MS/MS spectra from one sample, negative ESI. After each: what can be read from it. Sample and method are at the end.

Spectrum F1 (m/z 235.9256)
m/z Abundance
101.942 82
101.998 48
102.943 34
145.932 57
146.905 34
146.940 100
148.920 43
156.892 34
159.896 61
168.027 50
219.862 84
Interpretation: Reads as inorganic or metal-containing ion. This scan alone may not settle the call. RT = 0.5 min Collision energy 15.

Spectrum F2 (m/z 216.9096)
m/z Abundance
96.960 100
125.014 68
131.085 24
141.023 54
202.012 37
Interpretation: Reads as inorganic or metal-containing ion. This scan alone may not settle the call. RT = 1.1 min Collision energy 15.

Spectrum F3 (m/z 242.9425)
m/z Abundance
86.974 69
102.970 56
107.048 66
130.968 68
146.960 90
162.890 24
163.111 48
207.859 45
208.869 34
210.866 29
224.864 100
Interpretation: Reads as inorganic or metal-containing ion. RT = 0.5 min Collision energy 15.

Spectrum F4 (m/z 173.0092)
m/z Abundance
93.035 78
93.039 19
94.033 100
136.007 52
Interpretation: Best ion formula, uncertain: C6H5O6-. This scan alone may not settle the call. Much of the strong signal is not assigned to this ion. RT = 1.2 min Collision energy 15.

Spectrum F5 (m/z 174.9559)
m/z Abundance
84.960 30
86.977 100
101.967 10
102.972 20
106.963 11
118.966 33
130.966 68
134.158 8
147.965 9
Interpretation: Likely calcium adduct ion: CaC4H2NO3Na-. RT = 0.6 min Collision energy 15.

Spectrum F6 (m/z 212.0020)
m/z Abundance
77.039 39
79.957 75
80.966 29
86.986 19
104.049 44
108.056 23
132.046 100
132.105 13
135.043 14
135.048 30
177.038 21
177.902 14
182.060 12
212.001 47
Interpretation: Tentatively Indoxyl sulfate, O=S(=O)(O)Oc1c[nH]c2ccccc12 (C8H7NO4S, [M-H]-). This scan alone may not settle the call. RT = 2.5 min Collision energy 15.
Structure candidates for C8H7NO4S [M-H]-, most likely first: Indoxyl sulfate, O=S(=O)(O)Oc1c[nH]c2ccccc12, p=0.53; none of these, p=0.47

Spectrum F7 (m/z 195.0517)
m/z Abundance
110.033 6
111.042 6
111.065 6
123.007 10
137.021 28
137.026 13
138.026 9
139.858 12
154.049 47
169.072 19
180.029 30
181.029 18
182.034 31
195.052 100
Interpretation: Likely formula C7H8N4O3 ([M-H]-, ion C7H7N4O3-). RT = 1.7 min Collision energy 15.

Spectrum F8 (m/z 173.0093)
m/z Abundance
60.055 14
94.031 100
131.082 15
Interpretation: Composition C6H5O6-; not identified further. This scan alone may not settle the call. Much of the strong signal is not assigned to this ion. RT = 1.0 min Collision energy 15.

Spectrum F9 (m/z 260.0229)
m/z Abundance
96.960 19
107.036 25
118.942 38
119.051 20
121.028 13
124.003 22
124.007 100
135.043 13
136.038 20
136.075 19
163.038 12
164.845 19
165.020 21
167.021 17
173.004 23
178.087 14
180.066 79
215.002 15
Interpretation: Fragment formulas: 180.066 C9H10NO3-, 165.020 C8H5O4-, 124.007 C2H6NO3S-, 107.036 C3H7O4-. Best ion formula, uncertain: C9H10NO6S-. RT = 0.9 min Collision energy 15.

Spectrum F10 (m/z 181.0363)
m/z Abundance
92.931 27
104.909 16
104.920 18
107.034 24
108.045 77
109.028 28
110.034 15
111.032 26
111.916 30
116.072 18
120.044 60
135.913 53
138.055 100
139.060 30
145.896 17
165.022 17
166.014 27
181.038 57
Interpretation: Composition C6H5N4O3-; not identified further. This scan alone may not settle the call. Much of the strong signal is not assigned to this ion. RT = 1.5 min Collision energy 15.

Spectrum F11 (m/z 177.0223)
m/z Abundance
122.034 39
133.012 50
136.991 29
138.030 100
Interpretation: Best ion formula, uncertain: C6H7O6-. The selected precursor is its M+2 isotope peak. RT = 1.8 min Collision energy 15.

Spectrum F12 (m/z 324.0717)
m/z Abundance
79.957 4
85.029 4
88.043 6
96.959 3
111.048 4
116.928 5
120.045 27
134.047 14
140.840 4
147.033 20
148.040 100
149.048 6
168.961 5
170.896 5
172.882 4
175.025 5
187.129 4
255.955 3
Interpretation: Best ion formula, uncertain: C14H14NO8-. RT = 1.4 min Collision energy 15.

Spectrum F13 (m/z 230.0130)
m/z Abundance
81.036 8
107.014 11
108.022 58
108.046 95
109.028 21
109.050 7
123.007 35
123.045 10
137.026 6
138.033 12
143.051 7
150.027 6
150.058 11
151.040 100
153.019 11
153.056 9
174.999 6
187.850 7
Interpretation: Tentatively Paracetamol sulfate, CC(=O)Nc1ccc(OS(=O)(=O)O)cc1 or a related isomer (C8H9NO5S, [M-H]-). RT = 2.2 min Collision energy 15.

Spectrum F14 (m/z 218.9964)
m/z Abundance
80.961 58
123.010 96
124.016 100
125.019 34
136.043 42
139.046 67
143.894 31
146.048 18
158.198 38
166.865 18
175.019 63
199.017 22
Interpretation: Composition C7H7O6S-; not identified further. This scan alone may not settle the call. Much of the strong signal is not assigned to this ion. RT = 1.4 min Collision energy 15.

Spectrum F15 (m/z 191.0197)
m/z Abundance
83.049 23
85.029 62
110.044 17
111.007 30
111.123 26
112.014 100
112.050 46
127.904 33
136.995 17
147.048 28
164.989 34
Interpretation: Best ion formula, uncertain: C6H7O7-. Much of the strong signal is not assigned to this ion. RT = 1.3 min Collision energy 15.

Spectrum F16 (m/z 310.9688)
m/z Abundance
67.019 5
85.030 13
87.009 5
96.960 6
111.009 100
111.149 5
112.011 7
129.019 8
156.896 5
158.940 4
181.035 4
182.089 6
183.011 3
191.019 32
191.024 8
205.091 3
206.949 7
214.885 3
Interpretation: Not annotated. RT = 1.1 min Collision energy 15.

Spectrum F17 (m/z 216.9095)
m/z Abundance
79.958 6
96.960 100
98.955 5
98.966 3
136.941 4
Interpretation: Reads as inorganic or metal-containing ion. This scan alone may not settle the call. RT = 0.8 min Collision energy 15.

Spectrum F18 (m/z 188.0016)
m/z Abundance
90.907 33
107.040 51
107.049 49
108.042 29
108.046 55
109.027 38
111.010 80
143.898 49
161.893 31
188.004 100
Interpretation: Composition C6H6NO4S-; not identified further. This scan alone may not settle the call. RT = 1.5 min Collision energy 15.

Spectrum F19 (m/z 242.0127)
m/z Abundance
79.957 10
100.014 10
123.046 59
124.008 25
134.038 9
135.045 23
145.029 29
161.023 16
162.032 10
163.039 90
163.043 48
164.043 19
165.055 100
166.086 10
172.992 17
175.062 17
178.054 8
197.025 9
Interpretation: Best ion formula, uncertain: C9H8NO5S-. RT = 2.2 min Collision energy 15.

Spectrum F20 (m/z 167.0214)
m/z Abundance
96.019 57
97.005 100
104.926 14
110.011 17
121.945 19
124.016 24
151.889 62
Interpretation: Assigned ions: 124.016 C4H2N3O2-, 97.005 C3HN2O2-, 96.019 C3H2N3O-. Tentatively Uric acid, O=c1[nH]c(=O)c2[nH]c(O)nc2[nH]1 (C5H4N4O3, [M-H]-). RT = 1.0 min Collision energy 15.
Structure candidates for C5H4N4O3 [M-H]-, most likely first: Uric acid, O=c1[nH]c(=O)c2[nH]c(O)nc2[nH]1, p=0.62; 2,4-dihydro-1H-pyrazolo[4,3-d]pyrimidine-3,5,7-trione, O=c1[nH]c(=O)c2[nH][nH]c(=O)c2[nH]1, p=0.08; 7-oxido-3,7-dihydropurin-7-ium-2,6-dione, O=c1[nH]c2c(c(=O)[nH]1)[NH+]([O-])C=N2, p=0.05; none of these, p=0.25

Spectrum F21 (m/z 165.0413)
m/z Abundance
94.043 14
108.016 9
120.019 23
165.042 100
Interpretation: Likely formula C6H6N4O2 ([M-H]-, ion C6H5N4O2-). RT = 1.7 min Collision energy 15.
Structure candidates for C6H6N4O2 [M-H]-, most likely first: 1,4,6,7-tetrahydroimidazo[4,5-d][1,3]diazepine-5,8-dione, O=C1NCC(=O)c2[nH]cnc2N1, p=0.13; 1-Methylxanthine, Cn1c(=O)[nH]c2nc[nH]c2c1=O, p=0.08; 1,4,6,7-tetrahydroimidazo[4,5-e][1,4]diazepine-5,8-dione, O=C1CNC(=O)c2[nH]cnc2N1, p=0.05; none of these, p=0.74

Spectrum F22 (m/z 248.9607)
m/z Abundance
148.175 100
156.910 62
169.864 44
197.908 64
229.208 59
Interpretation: Reads as inorganic or metal-containing ion. This scan alone may not settle the call. RT = 0.5 min Collision energy 15.

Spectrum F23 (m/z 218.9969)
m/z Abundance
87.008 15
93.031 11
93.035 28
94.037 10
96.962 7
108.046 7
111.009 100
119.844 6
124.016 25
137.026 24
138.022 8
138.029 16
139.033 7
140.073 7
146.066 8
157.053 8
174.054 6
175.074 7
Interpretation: Fragments: 137.026 C7H5O3-, 111.009 C5H3O3-, 93.035 C6H5O-, 87.008 C3H3O3-. Best ion formula, uncertain: C7H7O6S-. RT = 2.0 min Collision energy 15.
Structure candidates for C7H8O6S [M-H]-, most likely first: 2-methylpyrogallol sulfate, COc1c(O)cccc1OS(=O)(=O)O, p=0.06; Methylpyrogallol sulfate 2, COc1cccc(OS(=O)(=O)O)c1O, p=0.05; 2-(furan-2-carbonyloxy)ethanesulfonic acid, O=C(OCCS(=O)(=O)O)c1ccco1, p=0.04; none of these, p=0.85

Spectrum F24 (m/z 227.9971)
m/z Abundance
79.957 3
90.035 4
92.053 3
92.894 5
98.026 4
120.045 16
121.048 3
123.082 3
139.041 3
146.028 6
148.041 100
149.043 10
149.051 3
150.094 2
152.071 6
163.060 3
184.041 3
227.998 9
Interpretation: Likely formula C8H7NO5S ([M-H]-, ion C8H6NO5S-). This scan alone may not settle the call. RT = 1.3 min Collision energy 15.
Structure candidates for C8H7NO5S [M-H]-, most likely first: 3-hydroxyindolin-2-one sulfate, O=S(=O)(O)OC1C(O)=Nc2ccccc21, p=0.12; (2-oxo-1,3-dihydroindol-5-yl) hydrogen sulfate, O=C1Cc2cc(OS(=O)(=O)O)ccc2N1, p=0.05; (5-hydroxy-1H-indol-6-yl) hydrogen sulfate, O=S(=O)(O)Oc1cc2[nH]ccc2cc1O, p=0.03; none of these, p=0.80

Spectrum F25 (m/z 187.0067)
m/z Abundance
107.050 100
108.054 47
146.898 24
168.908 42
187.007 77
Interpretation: Likely formula C7H8O4S ([M-H]-, ion C7H7O4S-). RT = 0.5 min Collision energy 15.

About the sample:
Instrument: Waters SYNAPT G2-S
